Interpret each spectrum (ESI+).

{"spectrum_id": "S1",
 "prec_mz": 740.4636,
 "peak_list": [[87.046, 4], [89.061, 28, "C4H9O2+"], [113.062, 5], [131.072, 9], [133.086, 100], [134.090, 11], [175.096, 9, "C8H15O4+"], [176.100, 5], [177.113, 40, "C8H17O4+"], [178.116, 9], [179.116, 4], [195.125, 5], [219.123, 4, "C10H19O5+"], [221.138, 13, "C10H21O5+"], [239.149, 5, "C10H23O6+"], [265.165, 8, "C12H25O6+"], [266.166, 4], [283.171, 7, "C19H23O2+"], [393.214, 4, "C18H33O9+"], [723.436, 28, "C32H67O17+"], [724.438, 12], [740.461, 22, "C32H70NO17+ precursor"]]}
ID: Tentatively HO-PEG16-OH, OCCOCCOCCOCCOCCOCCOCCOCCOCCOCCOCCOCCOCCOCCOCCOCCO (C32H66O17, [M+NH4]+). Likely class: Organooxygen compounds. Retention 3.1 min.
Candidates for C32H66O17 [M+NH4]+, with the chance of each: 0.66 HO-PEG16-OH, OCCOCCOCCOCCOCCOCCOCCOCCOCCOCCOCCOCCOCCOCCOCCOCCO; 0.34 not listed

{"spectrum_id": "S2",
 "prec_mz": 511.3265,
 "peak_list": [[87.044, 12, "C4H7O2+"], [89.060, 52], [102.069, 21], [115.076, 12, "C6H11O2+"], [131.069, 8], [133.087, 100], [166.089, 11], [177.114, 39], [178.121, 10], [195.122, 16, "C8H19O5+"], [221.137, 16], [239.149, 9, "C10H23O6+"], [262.130, 8], [277.090, 11, "C11H17O8+"], [283.131, 7], [283.177, 17, "C12H27O7+"], [287.138, 9], [305.170, 9], [331.173, 11], [479.250, 16], [481.258, 8], [509.281, 13]]}
ID: Ion formula probably C28H47O8+. Retention 3.4 min.

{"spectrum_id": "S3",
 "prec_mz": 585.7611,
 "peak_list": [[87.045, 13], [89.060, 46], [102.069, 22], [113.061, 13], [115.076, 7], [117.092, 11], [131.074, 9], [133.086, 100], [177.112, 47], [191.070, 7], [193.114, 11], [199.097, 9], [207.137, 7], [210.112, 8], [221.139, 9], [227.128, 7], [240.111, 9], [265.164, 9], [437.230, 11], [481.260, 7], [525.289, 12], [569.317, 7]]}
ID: Low-mass fragments fit 117.092 C6H13O2+, 115.076 C6H11O2+, 89.060 C4H9O2+. Possible markers: 89.060 (polyethylene glycol unit). Retention 4.3 min.

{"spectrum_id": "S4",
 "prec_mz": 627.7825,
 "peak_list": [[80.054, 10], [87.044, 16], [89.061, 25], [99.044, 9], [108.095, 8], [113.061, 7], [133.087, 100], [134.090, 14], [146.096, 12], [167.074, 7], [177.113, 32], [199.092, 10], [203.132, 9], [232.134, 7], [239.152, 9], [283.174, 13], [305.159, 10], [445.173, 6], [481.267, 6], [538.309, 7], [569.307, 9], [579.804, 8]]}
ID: Low-mass fragments fit 146.096 C10H12N+, 87.044 C4H7O2+. Retention 4.3 min.

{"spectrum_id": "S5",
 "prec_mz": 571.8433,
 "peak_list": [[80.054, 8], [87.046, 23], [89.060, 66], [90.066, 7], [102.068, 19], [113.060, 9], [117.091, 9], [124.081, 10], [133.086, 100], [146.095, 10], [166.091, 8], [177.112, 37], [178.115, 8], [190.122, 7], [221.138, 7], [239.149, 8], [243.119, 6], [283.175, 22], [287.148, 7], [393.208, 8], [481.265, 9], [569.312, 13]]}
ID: Low-mass fragments fit 117.091 C6H13O2+, 113.060 C6H9O2+, 89.060 C4H9O2+. Possible markers: 89.060 (polyethylene glycol unit). Retention 4.4 min.

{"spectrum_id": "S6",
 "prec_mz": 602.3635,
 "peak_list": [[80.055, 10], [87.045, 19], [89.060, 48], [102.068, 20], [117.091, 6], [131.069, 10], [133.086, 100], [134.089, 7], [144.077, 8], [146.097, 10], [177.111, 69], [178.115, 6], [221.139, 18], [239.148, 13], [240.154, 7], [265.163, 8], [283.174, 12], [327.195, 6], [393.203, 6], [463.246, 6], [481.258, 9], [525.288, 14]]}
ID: Low-mass fragments fit 146.097 C10H12N+, 89.060 C4H9O2+, 87.045 C4H7O2+. Possible markers: 89.060 (polyethylene glycol unit). Retention 4.4 min.

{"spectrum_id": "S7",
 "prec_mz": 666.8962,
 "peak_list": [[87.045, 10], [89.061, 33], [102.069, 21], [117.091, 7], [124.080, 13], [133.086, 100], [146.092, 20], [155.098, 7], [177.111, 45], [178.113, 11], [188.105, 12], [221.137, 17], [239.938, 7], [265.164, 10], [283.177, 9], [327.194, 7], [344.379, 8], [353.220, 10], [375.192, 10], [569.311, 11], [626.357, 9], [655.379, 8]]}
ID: Low-mass fragments fit 146.092 C5H12N3O2+, 87.045 C4H7O2+. Retention 4.5 min.

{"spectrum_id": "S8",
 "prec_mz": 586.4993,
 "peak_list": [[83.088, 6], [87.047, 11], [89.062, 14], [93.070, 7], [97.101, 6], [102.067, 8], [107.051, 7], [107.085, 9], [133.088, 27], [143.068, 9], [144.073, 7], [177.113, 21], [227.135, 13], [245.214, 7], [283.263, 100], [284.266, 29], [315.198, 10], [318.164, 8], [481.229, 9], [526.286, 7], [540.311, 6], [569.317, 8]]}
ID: Low-mass fragments fit 107.085 C8H11+, 97.101 C7H13+, 93.070 C7H9+. Retention 6.6 min.

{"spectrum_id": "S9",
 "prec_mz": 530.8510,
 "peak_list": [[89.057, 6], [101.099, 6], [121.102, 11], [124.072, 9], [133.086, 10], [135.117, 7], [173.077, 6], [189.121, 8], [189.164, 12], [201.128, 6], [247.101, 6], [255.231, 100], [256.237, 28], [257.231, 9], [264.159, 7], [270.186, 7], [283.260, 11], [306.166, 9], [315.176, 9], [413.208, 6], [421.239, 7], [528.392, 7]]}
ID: Low-mass fragments fit 135.117 C10H15+, 121.102 C9H13+. Retention 6.8 min.

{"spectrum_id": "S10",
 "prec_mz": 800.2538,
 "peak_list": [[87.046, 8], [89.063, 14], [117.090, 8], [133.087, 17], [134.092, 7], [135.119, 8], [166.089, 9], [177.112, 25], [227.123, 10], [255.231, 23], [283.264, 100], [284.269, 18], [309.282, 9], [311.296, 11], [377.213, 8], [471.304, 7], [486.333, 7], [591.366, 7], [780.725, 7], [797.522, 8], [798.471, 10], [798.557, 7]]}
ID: No confident match or formula. Retention 6.8 min.

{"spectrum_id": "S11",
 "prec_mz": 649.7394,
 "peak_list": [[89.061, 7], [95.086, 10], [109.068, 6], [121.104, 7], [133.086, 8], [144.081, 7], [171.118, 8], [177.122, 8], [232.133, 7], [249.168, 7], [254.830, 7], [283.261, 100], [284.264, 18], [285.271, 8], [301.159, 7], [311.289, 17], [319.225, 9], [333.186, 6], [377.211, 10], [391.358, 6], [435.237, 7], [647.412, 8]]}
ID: Low-mass fragments fit 171.118 C13H15+, 144.081 C10H10N+, 95.086 C7H11+, 89.061 C4H9O2+. Retention 7.0 min.

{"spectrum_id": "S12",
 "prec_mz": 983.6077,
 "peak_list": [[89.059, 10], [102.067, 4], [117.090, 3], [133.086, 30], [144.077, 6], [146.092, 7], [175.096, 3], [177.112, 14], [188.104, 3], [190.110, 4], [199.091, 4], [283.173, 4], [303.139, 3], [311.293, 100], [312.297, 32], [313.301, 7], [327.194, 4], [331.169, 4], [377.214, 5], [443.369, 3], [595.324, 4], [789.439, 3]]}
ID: Low-mass fragments fit 146.092 C5H12N3O2+, 89.059 C4H9O2+. Retention 7.1 min.

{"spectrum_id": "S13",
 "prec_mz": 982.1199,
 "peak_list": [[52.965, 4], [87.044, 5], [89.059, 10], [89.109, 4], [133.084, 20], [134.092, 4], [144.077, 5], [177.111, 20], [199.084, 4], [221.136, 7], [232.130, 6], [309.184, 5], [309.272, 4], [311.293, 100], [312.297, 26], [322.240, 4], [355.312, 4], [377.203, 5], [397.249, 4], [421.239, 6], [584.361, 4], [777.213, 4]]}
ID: Low-mass fragments fit 89.059 C4H9O2+, 87.044 C4H7O2+. Retention 7.1 min.

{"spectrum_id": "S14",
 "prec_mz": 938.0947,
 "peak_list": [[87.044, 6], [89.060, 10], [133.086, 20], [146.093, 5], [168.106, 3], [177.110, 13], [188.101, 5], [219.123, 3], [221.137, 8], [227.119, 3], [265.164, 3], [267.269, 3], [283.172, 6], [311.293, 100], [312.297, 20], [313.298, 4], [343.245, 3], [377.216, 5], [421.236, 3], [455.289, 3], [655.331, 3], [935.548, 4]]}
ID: Low-mass fragments fit 89.060 C4H9O2+, 87.044 C4H7O2+. Retention 7.1 min.

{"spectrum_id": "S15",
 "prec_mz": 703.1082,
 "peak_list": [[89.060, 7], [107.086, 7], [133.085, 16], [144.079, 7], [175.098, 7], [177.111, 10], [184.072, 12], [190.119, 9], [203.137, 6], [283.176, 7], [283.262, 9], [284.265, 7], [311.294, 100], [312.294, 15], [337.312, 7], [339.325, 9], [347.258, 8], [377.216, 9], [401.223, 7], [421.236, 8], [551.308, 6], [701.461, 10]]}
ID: Low-mass fragments fit 107.086 C8H11+, 89.060 C4H9O2+. Retention 7.5 min.

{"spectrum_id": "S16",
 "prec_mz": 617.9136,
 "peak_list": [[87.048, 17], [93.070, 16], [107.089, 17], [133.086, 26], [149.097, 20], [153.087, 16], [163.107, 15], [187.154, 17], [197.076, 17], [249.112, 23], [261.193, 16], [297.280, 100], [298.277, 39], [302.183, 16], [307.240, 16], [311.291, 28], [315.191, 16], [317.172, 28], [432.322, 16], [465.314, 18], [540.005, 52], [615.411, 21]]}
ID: Low-mass fragments fit 163.107 C6H15N2O3+, 93.070 C7H9+. Retention 7.5 min.

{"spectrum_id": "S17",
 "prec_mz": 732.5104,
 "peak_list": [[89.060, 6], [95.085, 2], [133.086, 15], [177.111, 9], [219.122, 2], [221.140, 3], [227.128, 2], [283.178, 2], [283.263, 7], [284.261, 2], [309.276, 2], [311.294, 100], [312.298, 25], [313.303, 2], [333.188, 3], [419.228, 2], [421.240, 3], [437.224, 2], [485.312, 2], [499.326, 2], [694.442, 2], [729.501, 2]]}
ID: Low-mass fragments fit 89.060 C4H9O2+. Retention 7.7 min.

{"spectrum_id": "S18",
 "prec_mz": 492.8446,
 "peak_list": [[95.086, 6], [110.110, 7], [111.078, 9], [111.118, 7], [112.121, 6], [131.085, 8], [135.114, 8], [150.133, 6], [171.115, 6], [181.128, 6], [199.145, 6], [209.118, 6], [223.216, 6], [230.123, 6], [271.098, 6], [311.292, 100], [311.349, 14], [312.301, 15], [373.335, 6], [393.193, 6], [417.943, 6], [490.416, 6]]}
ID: Low-mass fragments fit 111.118 C8H15+, 95.086 C7H11+. Retention 7.9 min.

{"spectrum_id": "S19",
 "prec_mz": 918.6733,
 "peak_list": [[89.059, 4, "C4H9O2+"], [117.092, 3], [131.064, 1], [133.086, 4], [177.114, 6], [209.111, 2], [221.135, 3], [267.264, 2], [283.264, 10], [309.282, 2], [311.295, 100], [311.351, 2], [312.299, 15], [313.302, 2], [355.320, 3], [503.307, 2], [505.352, 3], [901.647, 2], [915.616, 2], [916.594, 2], [917.004, 1], [918.671, 8, "C46H96NO16+ precursor"]]}
ID: [M+NH4]+ of C46H92O16; a weak lead is CCCCCCCCCCCCCCCCCC(=O)OCCOCCOCCOCCOCCOCCOCCOCCOCCOCCOCCOCCOCCOCCO or something close to it. Retention 8.0 min.
Candidates for C46H92O16 [M+NH4]+, with the chance of each: 0.52 CCCCCCCCCCCCCCCCCC(=O)OCCOCCOCCOCCOCCOCCOCCOCCOCCOCCOCCOCCOCCOCCO; 0.48 not listed

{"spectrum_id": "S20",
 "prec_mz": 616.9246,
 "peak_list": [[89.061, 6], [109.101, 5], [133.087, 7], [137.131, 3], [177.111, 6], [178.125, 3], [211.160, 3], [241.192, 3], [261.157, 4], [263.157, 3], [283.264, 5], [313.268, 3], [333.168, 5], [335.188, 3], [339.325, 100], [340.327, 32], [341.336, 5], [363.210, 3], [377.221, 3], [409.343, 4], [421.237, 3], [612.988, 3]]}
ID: Low-mass fragments fit 89.061 C4H9O2+. Retention 8.3 min.

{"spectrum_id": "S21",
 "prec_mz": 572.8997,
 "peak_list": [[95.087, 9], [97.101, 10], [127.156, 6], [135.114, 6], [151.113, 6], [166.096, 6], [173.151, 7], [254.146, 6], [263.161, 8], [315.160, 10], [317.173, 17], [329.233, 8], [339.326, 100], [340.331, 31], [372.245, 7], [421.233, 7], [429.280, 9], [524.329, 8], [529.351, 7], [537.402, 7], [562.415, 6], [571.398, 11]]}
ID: Low-mass fragments fit 151.113 C10H15O+, 97.101 C7H13+, 95.087 C7H11+. Retention 8.4 min.

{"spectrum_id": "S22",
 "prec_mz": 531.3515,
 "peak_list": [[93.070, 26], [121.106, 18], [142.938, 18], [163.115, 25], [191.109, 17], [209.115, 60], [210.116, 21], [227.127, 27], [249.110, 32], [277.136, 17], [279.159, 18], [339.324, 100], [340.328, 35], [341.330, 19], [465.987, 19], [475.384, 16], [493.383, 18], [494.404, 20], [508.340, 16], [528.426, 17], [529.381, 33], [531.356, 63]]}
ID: Low-mass fragments fit 93.070 C7H9+. Retention 8.4 min.

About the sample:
Organism: Homo sapiens
MS platform: maXis
Preparation in this study: Skin sampled with 50% ethanol-soaked cotton swabs, extracted with 100% methanol, internal standards sulfamethizole and sulfachloropyridazine; reverse-phase C18 LC-MS, ESI positive, maXis Impact HD.
Material: face skin swab
Time: clinic visit
Treatment: immunosuppressant therapy after organ transplant
Method: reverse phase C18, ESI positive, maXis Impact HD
Extract: methanol 100%
Clinical group: transplant recipients, chronic illness
Side: Left
Dataset: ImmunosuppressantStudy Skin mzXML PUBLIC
